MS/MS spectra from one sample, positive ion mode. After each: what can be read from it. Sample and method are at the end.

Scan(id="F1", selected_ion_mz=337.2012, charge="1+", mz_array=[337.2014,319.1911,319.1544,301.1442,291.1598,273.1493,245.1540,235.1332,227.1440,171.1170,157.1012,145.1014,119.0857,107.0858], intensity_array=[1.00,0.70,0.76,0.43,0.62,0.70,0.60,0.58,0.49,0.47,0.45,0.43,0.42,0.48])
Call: The ion is C19H29O5+. A better scan would help confirm this. Elutes at 445 s.
Fragment ions: 337.2014: precursor; 319.1911: C19H27O4+ (loss of H2O); 291.1598: C17H23O4+ (loss of C2H6O); 273.1493: C17H21O3+ (loss of C2H8O2); 245.1540: C16H21O2+ (loss of C3H8O3); 235.1332: C14H19O3+ (loss of C5H10O2); 227.1440: C16H19O+ (loss of C3H10O4); 171.1170: C13H15+ (loss of C6H14O5); 157.1012: C12H13+ (loss of C7H16O5); 119.0857: C9H11+; 107.0858: C8H11+

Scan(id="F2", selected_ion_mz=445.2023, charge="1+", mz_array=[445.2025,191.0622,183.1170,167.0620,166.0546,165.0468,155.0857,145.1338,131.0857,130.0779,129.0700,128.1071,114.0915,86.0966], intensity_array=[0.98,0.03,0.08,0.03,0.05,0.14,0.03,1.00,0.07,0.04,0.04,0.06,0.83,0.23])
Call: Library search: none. Tentative formulas, best first: C22H35Cl2N2O3+ (score 0.10, explains 100%). Low-mass fragments fit 145.1338 C7H17N2O+, 131.0857 C10H11+, 128.1071 C7H14NO+, 114.0915 C6H12NO+, 86.0966 C5H12N+. Often a marker: 86.0966 (leucine or isoleucine immonium); isomers are possible. Elutes at 439 s.

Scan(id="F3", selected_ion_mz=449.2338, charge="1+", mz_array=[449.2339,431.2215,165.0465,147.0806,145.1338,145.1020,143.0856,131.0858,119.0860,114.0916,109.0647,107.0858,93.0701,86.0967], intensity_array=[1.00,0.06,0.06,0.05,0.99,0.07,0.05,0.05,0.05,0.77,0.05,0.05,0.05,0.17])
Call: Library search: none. No confident formula. Low-mass fragments fit 145.1338 C7H17N2O+, 143.0856 C11H11+, 131.0858 C10H11+, 119.0860 C9H11+, 114.0916 C6H12NO+, 86.0967 C5H12N+. Often a marker: 86.0967 (leucine or isoleucine immonium); isomers are possible. Elutes at 374 s.

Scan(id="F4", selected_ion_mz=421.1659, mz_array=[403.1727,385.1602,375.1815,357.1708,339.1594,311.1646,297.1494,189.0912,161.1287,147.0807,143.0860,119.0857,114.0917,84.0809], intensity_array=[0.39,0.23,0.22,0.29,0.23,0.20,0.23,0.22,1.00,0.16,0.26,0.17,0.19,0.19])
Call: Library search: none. No confident formula. Low-mass fragments fit 161.1287 C7H17N2O2+, 143.0860 C11H11+, 119.0857 C9H11+, 114.0917 C6H12NO+, 84.0809 C5H10N+. Often a marker: 84.0809 (lysine or pipecolate immonium); isomers are possible. Elutes at 380 s.

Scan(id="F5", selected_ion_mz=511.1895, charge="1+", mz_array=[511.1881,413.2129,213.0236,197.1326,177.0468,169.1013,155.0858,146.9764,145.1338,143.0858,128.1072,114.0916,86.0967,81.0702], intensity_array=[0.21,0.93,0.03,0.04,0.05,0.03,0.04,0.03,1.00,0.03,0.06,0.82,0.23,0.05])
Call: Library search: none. No confident formula. Losses from the precursor: H3PO4 to 413.2129. Low-mass fragments fit 145.1338 C7H17N2O+, 128.1072 C7H14NO+, 114.0916 C6H12NO+, 86.0967 C5H12N+, 81.0702 C6H9+. Often a marker: 86.0967 (leucine or isoleucine immonium); isomers are possible. Elutes at 394 s.

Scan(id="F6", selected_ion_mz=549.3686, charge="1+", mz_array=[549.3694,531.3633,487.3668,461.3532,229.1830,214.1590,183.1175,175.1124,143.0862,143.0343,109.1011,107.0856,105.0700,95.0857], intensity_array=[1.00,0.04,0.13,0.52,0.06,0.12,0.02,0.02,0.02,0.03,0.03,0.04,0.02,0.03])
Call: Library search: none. Tentative formulas, best first: C34H49N2O4+ (score 0.55, explains 79%). Top candidate: [M+H]+ of C34H48N2O4. Assuming C34H49N2O4+: main product ions: 461.3532 C31H45N2O+, 214.1590 C15H20N+, 183.1175 C14H15+, 175.1124 C12H15O+, 143.0862 C11H11+, 143.0343 C6H7O4+, 109.1011 C8H13+, 107.0856 C8H11+, 105.0700 C8H9+, 95.0857 C7H11+. Elutes at 520 s.

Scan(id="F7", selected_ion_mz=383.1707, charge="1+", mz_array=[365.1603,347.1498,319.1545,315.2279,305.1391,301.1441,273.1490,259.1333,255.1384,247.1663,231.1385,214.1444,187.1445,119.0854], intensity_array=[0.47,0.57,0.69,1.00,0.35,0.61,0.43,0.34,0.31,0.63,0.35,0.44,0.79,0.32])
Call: Ion C19H27O8+, likely [M+H]+ of C19H26O8; structure open. Elutes at 354 s.
Fragment ions: 365.1603: C19H25O7+ (loss of H2O); 347.1498: C19H23O6+ (loss of 2 H2O); 319.1545: C18H23O5+ (loss of CH2O2 + H2O); 305.1391: C17H21O5+ (loss of C2H6O3); 301.1441: C18H21O4+ (loss of CH6O4); 273.1490: C17H21O3+ (loss of C2H6O5); 259.1333: C16H19O3+ (loss of C3H8O5); 255.1384: C17H19O2+ (loss of C2H8O6); 231.1385: C15H19O2+ (loss of C4H8O6); 119.0854: C9H11+

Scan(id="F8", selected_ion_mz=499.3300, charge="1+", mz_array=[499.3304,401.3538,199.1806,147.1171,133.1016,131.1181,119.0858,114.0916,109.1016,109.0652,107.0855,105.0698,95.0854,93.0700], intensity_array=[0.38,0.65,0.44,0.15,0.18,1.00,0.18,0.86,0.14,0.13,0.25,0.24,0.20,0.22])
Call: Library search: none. Tentative formulas, best first: C26H48N2O5P+ (score 0.22, explains 97%). Losses from the precursor: H3PO4 to 401.3538. Low-mass fragments fit 147.1171 C11H15+, 131.1181 C6H15N2O+, 119.0858 C9H11+, 114.0916 C6H12NO+, 109.1016 C8H13+, 109.0652 C7H9O+, 107.0855 C8H11+, 105.0698 C8H9+, 95.0854 C7H11+, 93.0700 C7H9+. Elutes at 425 s.

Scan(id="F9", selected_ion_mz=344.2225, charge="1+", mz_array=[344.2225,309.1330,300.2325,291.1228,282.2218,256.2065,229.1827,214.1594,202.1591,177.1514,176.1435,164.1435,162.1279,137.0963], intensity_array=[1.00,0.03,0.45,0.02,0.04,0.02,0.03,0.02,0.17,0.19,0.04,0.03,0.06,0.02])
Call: Ion C21H30NO3+, likely [M+H]+ of C21H29NO3; structure open. Likely class: Pyridines and derivatives. Elutes at 311 s.
Fragment ions: 344.2225: precursor; 300.2325: C20H30NO+ (loss of CO2); 282.2218: C20H28N+ (loss of CH2O3); 256.2065: C18H26N+ (loss of C3H4O3); 214.1594: C15H20N+ (loss of C6H10O3); 202.1591: C14H20N+ (loss of C7H10O3); 177.1514: C12H19N+•; 176.1435: C12H18N+ (loss of C9H12O3); 164.1435: C11H18N+ (loss of C10H12O3); 162.1279: C11H16N+ (loss of C10H14O3); 137.0963: C9H13O+
Structure candidates for C21H29NO3 [M+H]+, most likely first: CCc1cc(CCC2(C3CCCC3)CC(=O)CC(=O)O2)cc(CC)n1 0.30; other 0.70

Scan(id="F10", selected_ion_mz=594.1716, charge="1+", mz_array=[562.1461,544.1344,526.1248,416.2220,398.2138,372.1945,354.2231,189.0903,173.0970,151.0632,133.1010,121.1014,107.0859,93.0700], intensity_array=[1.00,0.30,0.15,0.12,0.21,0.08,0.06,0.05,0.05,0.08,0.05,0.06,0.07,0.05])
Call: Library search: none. No confident formula. Losses from the precursor: CH4O to 562.1461. Low-mass fragments fit 121.1014 C9H13+, 107.0859 C8H11+, 93.0700 C7H9+. Elutes at 432 s.

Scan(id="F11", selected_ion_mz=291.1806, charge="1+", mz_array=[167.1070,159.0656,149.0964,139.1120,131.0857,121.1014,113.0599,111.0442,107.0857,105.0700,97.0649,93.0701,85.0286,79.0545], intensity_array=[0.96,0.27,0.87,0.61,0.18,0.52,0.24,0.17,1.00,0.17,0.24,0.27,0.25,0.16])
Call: Ion C14H27O6+, likely [M+H]+ of C14H26O6; structure open. Elutes at 343 s.
Fragment ions: 159.0656: C7H11O4+ (loss of C7H16O2); 149.0964: C10H13O+ (loss of C4H14O5); 139.1120: C9H15O+ (loss of C5H12O5); 131.0857: C10H11+ (loss of C4H16O6); 121.1014: C9H13+ (loss of C5H14O6); 113.0599: C6H9O2+ (loss of C8H18O4); 111.0442: C6H7O2+ (loss of C8H20O4); 107.0857: C8H11+ (loss of C6H16O6); 105.0700: C8H9+ (loss of C6H18O6); 97.0649: C6H9O+ (loss of C8H18O5); 93.0701: C7H9+ (loss of C7H18O6); 85.0286: C4H5O2+; 79.0545: C6H7+

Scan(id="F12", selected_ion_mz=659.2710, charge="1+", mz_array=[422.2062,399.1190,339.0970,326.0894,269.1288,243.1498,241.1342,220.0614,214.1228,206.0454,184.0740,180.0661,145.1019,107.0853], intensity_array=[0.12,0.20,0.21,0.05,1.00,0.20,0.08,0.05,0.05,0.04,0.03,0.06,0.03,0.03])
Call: Ion C35H39N4O9+, likely [M+H]+ of C35H38N4O9; structure open. Likely class: Tetrapyrroles and derivatives. Elutes at 523 s.
Fragment ions: 422.2062: C21H30N2O7+•; 399.1190: C20H19N2O7+; 339.0970: C18H15N2O5+; 269.1288: C16H17N2O2+; 243.1498: C15H19N2O+; 241.1342: C15H17N2O+; 220.0614: C11H10NO4+; 214.1228: C14H16NO+; 180.0661: C9H10NO3+

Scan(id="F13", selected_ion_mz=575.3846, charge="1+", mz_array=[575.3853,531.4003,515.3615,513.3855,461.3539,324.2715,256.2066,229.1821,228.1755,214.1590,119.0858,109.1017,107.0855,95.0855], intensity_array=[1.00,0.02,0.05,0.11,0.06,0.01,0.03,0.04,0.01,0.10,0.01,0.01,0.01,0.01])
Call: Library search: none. Tentative formulas, best first: C36H51N2O4+ (score 0.35, explains 81%). Low-mass fragments fit 119.0858 C9H11+, 109.1017 C8H13+, 107.0855 C8H11+, 95.0855 C7H11+. Elutes at 547 s.

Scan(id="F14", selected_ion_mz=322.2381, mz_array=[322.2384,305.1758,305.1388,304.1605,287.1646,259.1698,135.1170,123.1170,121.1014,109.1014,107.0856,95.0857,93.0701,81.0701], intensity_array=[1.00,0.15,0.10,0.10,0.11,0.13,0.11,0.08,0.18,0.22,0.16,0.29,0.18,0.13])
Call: Ion formula probably C19H32NO3+. Elutes at 446 s.
Fragment ions: 322.2384: precursor; 259.1698: C17H23O2+ (loss of C2H9NO); 135.1170: C10H15+ (loss of C9H17NO3); 123.1170: C9H15+ (loss of C10H17NO3); 121.1014: C9H13+; 109.1014: C8H13+; 107.0856: C8H11+; 95.0857: C7H11+; 93.0701: C7H9+; 81.0701: C6H9+

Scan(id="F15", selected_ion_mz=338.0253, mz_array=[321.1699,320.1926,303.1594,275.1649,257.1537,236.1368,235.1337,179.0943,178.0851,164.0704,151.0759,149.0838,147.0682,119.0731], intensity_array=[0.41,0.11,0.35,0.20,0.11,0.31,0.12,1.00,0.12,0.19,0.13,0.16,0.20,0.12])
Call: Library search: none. No confident formula. Elutes at 476 s.

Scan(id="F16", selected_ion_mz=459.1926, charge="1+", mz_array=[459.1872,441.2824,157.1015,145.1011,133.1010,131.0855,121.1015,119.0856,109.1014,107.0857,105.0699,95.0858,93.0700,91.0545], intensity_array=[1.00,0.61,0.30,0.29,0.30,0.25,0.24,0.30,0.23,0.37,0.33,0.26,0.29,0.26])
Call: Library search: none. No confident formula. Low-mass fragments fit 157.1015 C12H13+, 131.0855 C10H11+, 121.1015 C9H13+, 119.0856 C9H11+, 109.1014 C8H13+, 107.0857 C8H11+, 105.0699 C8H9+, 95.0858 C7H11+, 93.0700 C7H9+, 91.0545 C7H7+. Often a marker: 91.0545 (benzyl or tropylium); isomers are possible. Elutes at 475 s.

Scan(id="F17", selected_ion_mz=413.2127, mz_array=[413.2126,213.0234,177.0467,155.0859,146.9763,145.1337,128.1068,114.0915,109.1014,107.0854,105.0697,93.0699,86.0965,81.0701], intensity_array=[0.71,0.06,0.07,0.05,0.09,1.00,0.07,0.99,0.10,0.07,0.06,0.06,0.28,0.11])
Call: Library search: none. No confident formula. Low-mass fragments fit 155.0859 C12H11+, 145.1337 C7H17N2O+, 128.1068 C7H14NO+, 114.0915 C6H12NO+, 109.1014 C8H13+, 107.0854 C8H11+, 105.0697 C8H9+, 93.0699 C7H9+, 86.0965 C5H12N+, 81.0701 C6H9+. Often a marker: 86.0965 (leucine or isoleucine immonium); isomers are possible. Elutes at 533 s.

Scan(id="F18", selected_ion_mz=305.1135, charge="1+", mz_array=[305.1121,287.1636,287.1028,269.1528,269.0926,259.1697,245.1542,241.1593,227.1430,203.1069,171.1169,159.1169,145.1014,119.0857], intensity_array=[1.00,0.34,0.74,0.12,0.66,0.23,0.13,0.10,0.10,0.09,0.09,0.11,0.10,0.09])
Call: Ion formula probably C15H17N2O5+. Elutes at 455 s.
Fragment ions: 305.1121: precursor; 287.1028: C15H15N2O4+ (loss of H2O); 269.0926: C15H13N2O3+ (loss of 2 H2O); 203.1069: C13H15O2+ (loss of C2H2N2O3); 171.1169: C13H15+ (loss of C2H2N2O5); 159.1169: C12H15+ (loss of C3H2N2O5); 119.0857: C9H11+ (loss of C6H6N2O5)

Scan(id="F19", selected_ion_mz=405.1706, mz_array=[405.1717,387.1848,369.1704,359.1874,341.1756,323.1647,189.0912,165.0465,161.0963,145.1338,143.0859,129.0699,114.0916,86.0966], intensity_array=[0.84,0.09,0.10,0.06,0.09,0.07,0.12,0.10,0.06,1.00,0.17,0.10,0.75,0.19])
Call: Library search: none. No confident formula. Low-mass fragments fit 145.1338 C7H17N2O+, 143.0859 C11H11+, 129.0699 C10H9+, 114.0916 C6H12NO+, 86.0966 C5H12N+. Often a marker: 86.0966 (leucine or isoleucine immonium); isomers are possible. Elutes at 373 s.

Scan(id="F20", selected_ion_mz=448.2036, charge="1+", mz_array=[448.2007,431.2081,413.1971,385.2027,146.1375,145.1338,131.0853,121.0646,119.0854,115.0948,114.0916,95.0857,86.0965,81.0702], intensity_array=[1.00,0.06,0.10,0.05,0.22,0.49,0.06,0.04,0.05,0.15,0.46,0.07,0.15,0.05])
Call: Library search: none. No confident formula. Low-mass fragments fit 145.1338 C7H17N2O+, 131.0853 C10H11+, 121.0646 C8H9O+, 119.0854 C9H11+, 114.0916 C6H12NO+, 95.0857 C7H11+, 86.0965 C5H12N+, 81.0702 C6H9+. Often a marker: 86.0965 (leucine or isoleucine immonium); isomers are possible. Elutes at 440 s.

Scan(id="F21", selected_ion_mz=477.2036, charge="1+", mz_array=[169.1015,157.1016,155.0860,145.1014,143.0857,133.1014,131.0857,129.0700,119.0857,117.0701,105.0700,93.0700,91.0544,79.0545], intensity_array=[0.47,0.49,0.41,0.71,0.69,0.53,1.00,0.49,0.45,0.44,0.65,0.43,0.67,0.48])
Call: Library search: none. Tentative formulas, best first: C25H34O7P+ (score 0.40, explains 100%). Low-mass fragments fit 169.1015 C13H13+, 157.1016 C12H13+, 155.0860 C12H11+, 143.0857 C11H11+, 131.0857 C10H11+, 129.0700 C10H9+, 119.0857 C9H11+, 117.0701 C9H9+, 105.0700 C8H9+, 93.0700 C7H9+, 91.0544 C7H7+, 79.0545 C6H7+. Often a marker: 91.0544 (benzyl or tropylium); isomers are possible. Elutes at 473 s.

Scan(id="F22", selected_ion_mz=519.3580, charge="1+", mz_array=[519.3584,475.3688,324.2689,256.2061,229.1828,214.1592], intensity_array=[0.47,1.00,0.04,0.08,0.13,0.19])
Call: Ion C33H47N2O3+, likely [M+H]+ of C33H46N2O3; structure open. Elutes at 527 s.
Fragment ions: 519.3584: precursor; 475.3688: C32H47N2O+ (loss of CO2); 324.2689: C23H34N+ (loss of C10H13NO3); 256.2061: C18H26N+; 229.1828: C16H23N+•; 214.1592: C15H20N+

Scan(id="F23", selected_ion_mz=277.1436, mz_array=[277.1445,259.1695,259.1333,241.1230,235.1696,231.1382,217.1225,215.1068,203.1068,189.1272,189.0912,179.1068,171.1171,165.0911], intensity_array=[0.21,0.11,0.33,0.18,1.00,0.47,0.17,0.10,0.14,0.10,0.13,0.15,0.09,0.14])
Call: The ion is C16H21O4+. Elutes at 546 s.
Fragment ions: 277.1445: precursor; 259.1333: C16H19O3+ (loss of H2O); 241.1230: C16H17O2+ (loss of 2 H2O); 231.1382: C15H19O2+ (loss of CH2O2); 217.1225: C14H17O2+ (loss of C2H4O2); 215.1068: C14H15O2+ (loss of C2H6O2); 203.1068: C13H15O2+ (loss of C3H6O2); 189.1272: C13H17O+ (loss of C3H4O3); 189.0912: C12H13O2+ (loss of C4H8O2); 179.1068: C11H15O2+ (loss of C5H6O2); 171.1171: C13H15+ (loss of C3H6O4); 165.0911: C10H13O2+ (loss of C6H8O2)

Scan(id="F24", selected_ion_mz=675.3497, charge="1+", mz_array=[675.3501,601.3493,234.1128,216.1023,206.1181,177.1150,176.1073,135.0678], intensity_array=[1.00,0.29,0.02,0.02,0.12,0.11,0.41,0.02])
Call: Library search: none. Tentative formulas, best first: C35H51N2O11+ (score 0.18, explains 89%). Losses from the precursor: C2H2O3 to 601.3493. Elutes at 344 s.

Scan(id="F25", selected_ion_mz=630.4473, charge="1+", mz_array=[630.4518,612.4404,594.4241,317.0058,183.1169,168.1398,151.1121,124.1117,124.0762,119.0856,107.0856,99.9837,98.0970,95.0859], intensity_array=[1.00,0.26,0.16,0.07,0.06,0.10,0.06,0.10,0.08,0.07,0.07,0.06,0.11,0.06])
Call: Ion formula probably C36H60N3O6+. Elutes at 537 s.

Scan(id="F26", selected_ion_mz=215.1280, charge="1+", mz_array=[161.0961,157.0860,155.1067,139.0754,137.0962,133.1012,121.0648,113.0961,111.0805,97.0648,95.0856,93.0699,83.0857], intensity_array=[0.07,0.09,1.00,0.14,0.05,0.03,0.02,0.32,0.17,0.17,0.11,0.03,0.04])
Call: [M+H]+ of C11H18O4; best candidate, uncertain: 8,10-dioxoundecanoic acid, CC(=O)CC(=O)CCCCCCC(=O)O. Likely class: Keto acids and derivatives. Elutes at 296 s.
Fragment ions: 161.0961: C11H13O+ (loss of 3 H2O); 157.0860: C8H13O3+ (loss of C3H6O); 155.1067: C9H15O2+ (loss of C2H4O2); 139.0754: C8H11O2+ (loss of C3H8O2); 137.0962: C9H13O+ (loss of C2H6O3); 113.0961: C7H13O+ (loss of C4H6O3); 111.0805: C7H11O+ (loss of C4H8O3); 97.0648: C6H9O+ (loss of C5H10O3); 95.0856: C7H11+ (loss of C4H8O4); 83.0857: C6H11+ (loss of C5H8O4)
Structure candidates for C11H18O4 [M+H]+, most likely first: 8,10-dioxoundecanoic acid, CC(=O)CC(=O)CCCCCCC(=O)O 0.60; 6,8-dioxononyl acetate, CC(=O)CC(=O)CCCCCOC(C)=O 0.03; other 0.37

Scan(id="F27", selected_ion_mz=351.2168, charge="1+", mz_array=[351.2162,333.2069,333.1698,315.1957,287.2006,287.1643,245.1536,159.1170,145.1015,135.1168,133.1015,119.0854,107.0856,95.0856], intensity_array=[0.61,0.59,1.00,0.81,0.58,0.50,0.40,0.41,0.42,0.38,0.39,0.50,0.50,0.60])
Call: Ion C20H31O5+, likely [M+H]+ of C20H30O5; structure open. Elutes at 493 s.
Fragment ions: 351.2162: precursor; 333.2069: C20H29O4+ (loss of H2O); 315.1957: C20H27O3+ (loss of 2 H2O); 287.2006: C19H27O2+ (loss of CH2O2 + H2O); 287.1643: C18H23O3+ (loss of C2H8O2); 245.1536: C16H21O2+ (loss of C4H10O3); 159.1170: C12H15+ (loss of C8H16O5); 135.1168: C10H15+; 119.0854: C9H11+; 107.0856: C8H11+; 95.0856: C7H11+

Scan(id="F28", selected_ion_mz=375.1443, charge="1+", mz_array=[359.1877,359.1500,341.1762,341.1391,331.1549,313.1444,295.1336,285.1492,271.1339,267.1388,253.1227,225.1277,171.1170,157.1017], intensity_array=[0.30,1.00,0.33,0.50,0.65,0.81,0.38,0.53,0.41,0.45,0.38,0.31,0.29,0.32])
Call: Ion formula probably C20H23O7+. Elutes at 327 s.
Fragment ions: 331.1549: C19H23O5+ (loss of CO2); 313.1444: C19H21O4+ (loss of CH2O3); 295.1336: C19H19O3+ (loss of CH4O4); 285.1492: C18H21O3+ (loss of C2H2O4); 271.1339: C17H19O3+ (loss of C3H4O4); 267.1388: C18H19O2+ (loss of C2H4O5); 253.1227: C17H17O2+ (loss of C3H6O5); 225.1277: C16H17O+ (loss of C4H6O6); 171.1170: C13H15+; 157.1017: C12H13+

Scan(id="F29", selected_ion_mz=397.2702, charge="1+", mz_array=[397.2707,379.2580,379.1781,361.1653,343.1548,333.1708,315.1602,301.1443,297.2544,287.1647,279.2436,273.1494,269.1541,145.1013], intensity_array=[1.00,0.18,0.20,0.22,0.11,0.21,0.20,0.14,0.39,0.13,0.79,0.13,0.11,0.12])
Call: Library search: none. Tentative formulas, best first: C21H37N2O5+ (score 0.71, explains 51%). Top candidate: [M+H]+ of C21H36N2O5. Assuming C21H37N2O5+: main product ions: 297.2544 C17H33N2O2+, 287.1647 C18H23O3+, 279.2436 C17H31N2O+, 269.1541 C18H21O2+. Elutes at 370 s.

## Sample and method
Source given for the study: environmental samples
Mass spectrometer: Q Exactive
Material: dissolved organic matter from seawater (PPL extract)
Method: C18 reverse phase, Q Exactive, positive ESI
Extract: solid phase extraction (PPL), methanol
Study: Lab ETNP 2017 and 2018
